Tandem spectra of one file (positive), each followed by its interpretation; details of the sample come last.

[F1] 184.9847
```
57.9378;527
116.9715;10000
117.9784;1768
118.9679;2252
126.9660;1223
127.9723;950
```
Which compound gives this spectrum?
Reads as inorganic or metal-containing ion. Observed at 694 s.

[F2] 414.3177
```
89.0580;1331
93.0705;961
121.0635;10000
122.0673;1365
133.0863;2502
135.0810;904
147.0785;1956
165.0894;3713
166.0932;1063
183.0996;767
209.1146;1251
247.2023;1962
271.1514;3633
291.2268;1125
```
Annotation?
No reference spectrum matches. Formula: undetermined. Fragments with one fitting formula: 133.0863 C6H13O3+. Often a marker: 133.0863 (polyethylene glycol unit); isomers are possible. Observed at 465 s.

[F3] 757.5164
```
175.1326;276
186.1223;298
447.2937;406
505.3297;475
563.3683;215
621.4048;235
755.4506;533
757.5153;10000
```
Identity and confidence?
Best ion formula, uncertain: C43H75NaO7P+. Another ion of the same compound would help confirm this. Observed at 597 s.

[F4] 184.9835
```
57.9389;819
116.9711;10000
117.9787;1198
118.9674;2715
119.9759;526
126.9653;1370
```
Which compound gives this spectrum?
Reads as inorganic or metal-containing ion. Observed at 691 s.

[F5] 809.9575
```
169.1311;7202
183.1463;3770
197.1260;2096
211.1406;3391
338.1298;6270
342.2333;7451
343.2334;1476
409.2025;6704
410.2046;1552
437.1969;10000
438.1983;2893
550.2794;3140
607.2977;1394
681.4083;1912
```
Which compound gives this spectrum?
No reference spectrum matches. Formula: undetermined. Observed at 305 s.

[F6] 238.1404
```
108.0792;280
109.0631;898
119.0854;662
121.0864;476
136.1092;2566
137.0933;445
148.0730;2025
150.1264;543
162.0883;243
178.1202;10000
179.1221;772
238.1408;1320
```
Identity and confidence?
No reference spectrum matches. Formula: undetermined. Mass differences fit C2H4O2 to 178.1202. Observed at 330 s.

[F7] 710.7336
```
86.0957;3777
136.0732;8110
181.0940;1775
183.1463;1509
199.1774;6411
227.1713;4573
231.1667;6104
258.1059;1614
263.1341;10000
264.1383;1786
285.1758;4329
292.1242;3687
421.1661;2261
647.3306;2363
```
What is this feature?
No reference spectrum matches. Formula: undetermined. Fragments with one fitting formula: 86.0957 C5H12N+. Often a marker: 86.0957 (leucine or isoleucine immonium); isomers are possible. Observed at 307 s.

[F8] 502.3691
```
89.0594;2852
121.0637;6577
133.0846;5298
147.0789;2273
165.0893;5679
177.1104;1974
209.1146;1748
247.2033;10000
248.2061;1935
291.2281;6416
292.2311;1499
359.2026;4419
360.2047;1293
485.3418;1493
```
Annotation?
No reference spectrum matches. Formula: undetermined. Mass differences fit NH3 to 485.3418. Fragments with one fitting formula: 89.0594 C4H9O2+. Often a marker: 89.0594 (polyethylene glycol unit); isomers are possible. Observed at 462 s.

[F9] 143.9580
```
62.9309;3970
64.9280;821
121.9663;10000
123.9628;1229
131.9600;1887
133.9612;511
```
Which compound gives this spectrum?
Reads as inorganic or metal-containing ion. Observed at 726 s.

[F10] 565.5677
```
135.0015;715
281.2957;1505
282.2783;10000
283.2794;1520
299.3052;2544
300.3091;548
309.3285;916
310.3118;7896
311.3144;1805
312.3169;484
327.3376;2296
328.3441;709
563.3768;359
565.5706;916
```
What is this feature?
Best ion formula, uncertain: C36H73N2O2+. This spectrum alone may not be enough to confirm it. Observed at 785 s.
Peak assignments: 565.5706 = precursor; 327.3376 = C20H43N2O+; 299.3052 = C18H39N2O+; 282.2783 = C18H36NO+; 281.2957 = C18H37N2+
Ranked candidates for C36H72N2O2 [M+H]+: N-[2-(hexadecanoylamino)ethyl]octadecanamide, CCCCCCCCCCCCCCCCCC(=O)NCCNC(=O)CCCCCCCCCCCCCCC 0.11; CCCCCCCCCCCCCCCC(=O)NCCN(CC)C(=O)CCCCCCCCCCCCCCC (in silico) 0.05; none of these 0.84

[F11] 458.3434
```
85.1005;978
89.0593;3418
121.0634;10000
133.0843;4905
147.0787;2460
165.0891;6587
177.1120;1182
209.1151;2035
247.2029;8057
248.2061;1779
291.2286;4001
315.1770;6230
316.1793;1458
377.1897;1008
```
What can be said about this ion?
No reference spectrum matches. Formula: undetermined. Fragments with one fitting formula: 89.0593 C4H9O2+, 85.1005 C6H13+. Often a marker: 89.0593 (polyethylene glycol unit); isomers are possible. Observed at 462 s.

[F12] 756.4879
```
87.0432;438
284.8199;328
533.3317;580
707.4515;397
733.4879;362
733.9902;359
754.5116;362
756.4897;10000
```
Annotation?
Best ion formula, uncertain: C40H70NO12+. Observed at 618 s.

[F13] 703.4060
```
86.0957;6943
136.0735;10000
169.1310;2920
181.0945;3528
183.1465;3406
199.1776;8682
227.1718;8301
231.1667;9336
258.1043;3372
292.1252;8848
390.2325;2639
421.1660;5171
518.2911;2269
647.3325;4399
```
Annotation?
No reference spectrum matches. Formula: undetermined. Fragments with one fitting formula: 86.0957 C5H12N+. Often a marker: 86.0957 (leucine or isoleucine immonium); isomers are possible. Observed at 308 s.

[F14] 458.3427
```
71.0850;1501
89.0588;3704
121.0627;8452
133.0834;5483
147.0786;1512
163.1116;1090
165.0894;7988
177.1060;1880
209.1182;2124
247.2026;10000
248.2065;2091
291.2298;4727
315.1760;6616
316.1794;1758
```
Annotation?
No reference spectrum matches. Formula: undetermined. Fragments with one fitting formula: 163.1116 C11H15O+, 71.0850 C5H11+. Observed at 456 s.

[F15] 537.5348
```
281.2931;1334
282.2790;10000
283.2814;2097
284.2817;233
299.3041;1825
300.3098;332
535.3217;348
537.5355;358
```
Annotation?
[M+H]+ of C34H68N2O2; a weak lead is N-[2-(hexadecanoylamino)ethyl]hexadecanamide, CCCCCCCCCCCCCCCC(=O)NCCNC(=O)CCCCCCCCCCCCCCC or something close to it. Observed at 720 s.
Peak assignments: 537.5355 = precursor; 299.3041 = C18H39N2O+; 282.2790 = C18H36NO+
Ranked candidates for C34H68N2O2 [M+H]+: N-[2-(hexadecanoylamino)ethyl]hexadecanamide, CCCCCCCCCCCCCCCC(=O)NCCNC(=O)CCCCCCCCCCCCCCC 0.68; none of these 0.32

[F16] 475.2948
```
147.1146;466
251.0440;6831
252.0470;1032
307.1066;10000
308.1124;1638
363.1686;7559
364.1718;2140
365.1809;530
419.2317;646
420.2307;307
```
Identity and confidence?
Best ion formula, uncertain: C28H44O4P+. A better scan would help confirm this. Observed at 502 s.

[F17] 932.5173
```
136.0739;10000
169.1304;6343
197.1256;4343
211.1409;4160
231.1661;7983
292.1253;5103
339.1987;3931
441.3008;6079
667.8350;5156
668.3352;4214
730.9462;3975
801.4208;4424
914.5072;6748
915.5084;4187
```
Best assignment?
Best ion formula, uncertain: C46H78NO18+. Another ion of the same compound would help confirm this. Observed at 332 s.

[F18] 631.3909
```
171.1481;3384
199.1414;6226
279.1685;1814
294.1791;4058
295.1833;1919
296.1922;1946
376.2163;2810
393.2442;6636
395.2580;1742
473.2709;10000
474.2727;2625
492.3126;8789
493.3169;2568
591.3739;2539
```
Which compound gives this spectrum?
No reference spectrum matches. Formula: undetermined. Observed at 315 s.

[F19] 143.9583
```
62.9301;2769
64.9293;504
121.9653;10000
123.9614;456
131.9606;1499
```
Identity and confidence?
Reads as inorganic or metal-containing ion. Observed at 740 s.

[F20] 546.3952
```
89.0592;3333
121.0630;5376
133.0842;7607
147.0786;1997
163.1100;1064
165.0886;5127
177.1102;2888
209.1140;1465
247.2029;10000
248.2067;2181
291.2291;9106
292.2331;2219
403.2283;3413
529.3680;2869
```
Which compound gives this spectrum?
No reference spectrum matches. Formula: undetermined. Mass differences fit NH3 to 529.3680. Fragments with one fitting formula: 89.0592 C4H9O2+. Often a marker: 89.0592 (polyethylene glycol unit); isomers are possible. Observed at 462 s.

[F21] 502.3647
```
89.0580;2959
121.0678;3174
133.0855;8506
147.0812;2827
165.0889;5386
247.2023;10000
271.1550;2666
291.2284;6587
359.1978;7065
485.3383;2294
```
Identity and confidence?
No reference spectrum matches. Formula: undetermined. Mass differences fit NH3 to 485.3383. Fragments with one fitting formula: 133.0855 C6H13O3+. Often a marker: 133.0855 (polyethylene glycol unit); isomers are possible. Observed at 453 s.

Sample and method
Source given for the study: food metagenome
Acquired on: maXis
Method: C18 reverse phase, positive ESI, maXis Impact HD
Material: food
Extract: ethanol-water
Title: GFOP - Food - Plate1-26;28
